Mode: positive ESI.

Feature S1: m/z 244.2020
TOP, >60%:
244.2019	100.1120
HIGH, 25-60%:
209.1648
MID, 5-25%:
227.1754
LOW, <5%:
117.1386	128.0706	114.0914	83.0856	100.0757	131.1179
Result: Tentatively N'-(6-aminohexyl)hexanediamide, NCCCCCCNC(=O)CCCCC(N)=O (C12H25N3O2, [M+H]+). Estimated probability 0.52. Eluted at 1.1 min.
Peaks: 244.2019 = C12H26N3O2+ (precursor) | 227.1754 = C12H23N2O2+ | 209.1648 = C12H21N2O+ | 128.0706 = C6H10NO2+ | 117.1386 = C6H17N2+ | 114.0914 = C6H12NO+ | 100.1120 = C6H14N+
Possible structures for C12H25N3O2 [M+H]+ (probability): N'-(6-aminohexyl)hexanediamide, NCCCCCCNC(=O)CCCCC(N)=O: 0.52 | other: 0.48

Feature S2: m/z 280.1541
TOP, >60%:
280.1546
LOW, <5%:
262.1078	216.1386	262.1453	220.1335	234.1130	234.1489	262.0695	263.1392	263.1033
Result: Composition C15H22NO4+; not identified further. Eluted at 1.3 min.

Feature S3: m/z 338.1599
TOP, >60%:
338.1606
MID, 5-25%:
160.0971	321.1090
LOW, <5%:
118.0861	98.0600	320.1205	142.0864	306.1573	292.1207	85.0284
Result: Best ion formula, uncertain: C17H24NO6+. This scan alone may not settle the call. Estimated probability 0.76. Eluted at 1.3 min.
Peaks: 338.1606 = C17H24NO6+ (precursor) | 160.0971 = C7H14NO3+ | 142.0864 = C7H12NO2+ | 118.0861 = C5H12NO2+ | 98.0600 = C5H8NO+ | 85.0284 = C4H5O2+

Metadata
Source given for the study: environmental samples
MS platform: Q Exactive
Preparation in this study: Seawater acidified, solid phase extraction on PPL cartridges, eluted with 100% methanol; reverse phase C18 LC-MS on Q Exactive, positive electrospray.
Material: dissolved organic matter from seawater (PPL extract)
Extract: solid phase extraction (PPL), methanol
Method: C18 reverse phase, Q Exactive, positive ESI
Dataset: Lab ETNP 2017 and 2018
Keywords: DOM, marine metabolomes
Accession: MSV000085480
